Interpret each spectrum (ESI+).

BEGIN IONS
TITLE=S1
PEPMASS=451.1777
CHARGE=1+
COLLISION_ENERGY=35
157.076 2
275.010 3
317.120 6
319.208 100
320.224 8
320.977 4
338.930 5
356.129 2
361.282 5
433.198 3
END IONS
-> Ranked ion formulas (unconfirmed): C24H29FKN2O3+ (60% of fragment height). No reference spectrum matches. Eluted at 30.9 min.

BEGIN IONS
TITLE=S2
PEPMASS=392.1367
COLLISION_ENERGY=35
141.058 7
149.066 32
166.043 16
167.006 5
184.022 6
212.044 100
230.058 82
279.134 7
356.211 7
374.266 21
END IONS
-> Best ion formula, uncertain: C19H23ClN3O4+. Eluted at 31.7 min.
Fragment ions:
- 279.134 C14H19N2O4+
- 230.058 C10H13ClNO3+
- 212.044 C5H11ClN3O4+

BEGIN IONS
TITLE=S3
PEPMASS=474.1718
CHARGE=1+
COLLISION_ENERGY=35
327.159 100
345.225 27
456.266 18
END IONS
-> Ranked ion formulas (unconfirmed): C16H38NNaO7PS2+ (69% of fragment height). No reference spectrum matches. Eluted at 31.7 min.

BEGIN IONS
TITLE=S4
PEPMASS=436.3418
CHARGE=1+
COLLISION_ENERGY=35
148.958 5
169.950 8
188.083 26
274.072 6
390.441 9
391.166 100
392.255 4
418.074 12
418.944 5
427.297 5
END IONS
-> Best ion formula, uncertain: C26H46NO4+. Much of the strong signal is not assigned to this ion. Eluted at 31.5 min.

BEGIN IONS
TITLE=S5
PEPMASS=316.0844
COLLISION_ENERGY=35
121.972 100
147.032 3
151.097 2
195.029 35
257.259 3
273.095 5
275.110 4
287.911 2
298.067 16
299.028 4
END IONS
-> Ranked ion formulas (unconfirmed): C13H18NO6S+ (39% of fragment height). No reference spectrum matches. Eluted at 30.2 min.

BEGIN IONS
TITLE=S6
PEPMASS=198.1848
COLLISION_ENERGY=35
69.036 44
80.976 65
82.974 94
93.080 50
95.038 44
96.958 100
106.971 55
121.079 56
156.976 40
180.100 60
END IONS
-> Best ion formula, uncertain: C12H24NO+. Much of the strong signal is not assigned to this ion. Eluted at 31.9 min.

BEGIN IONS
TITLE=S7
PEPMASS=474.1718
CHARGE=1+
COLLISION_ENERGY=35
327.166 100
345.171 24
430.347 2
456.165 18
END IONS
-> Ranked ion formulas (unconfirmed): C22H29NNaO9+ (88% of fragment height). The first would be C22H29NO9 as [M+Na]+. Assuming C22H29NNaO9+: fragments: 456.165 C22H27NNaO8+, 345.171 C20H25O5+. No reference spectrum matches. Eluted at 31.6 min.

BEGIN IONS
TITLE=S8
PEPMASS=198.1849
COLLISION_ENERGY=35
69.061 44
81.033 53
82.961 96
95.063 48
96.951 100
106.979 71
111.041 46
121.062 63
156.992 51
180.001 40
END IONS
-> Best ion formula, uncertain: C12H24NO+. Much of the strong signal is not assigned to this ion. Eluted at 31.9 min.

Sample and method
Listed for the study as a whole: Petroselinum crispum, blank sample
Mass spectrometer: LTQ-FT (Thermo Fisher Scientific)
Sample: organism: Petroselinum crispum; cultivar: Paramount; tissue: root; treatment: cultivation shelf grown
Dataset: LC-MS analysis of parsley
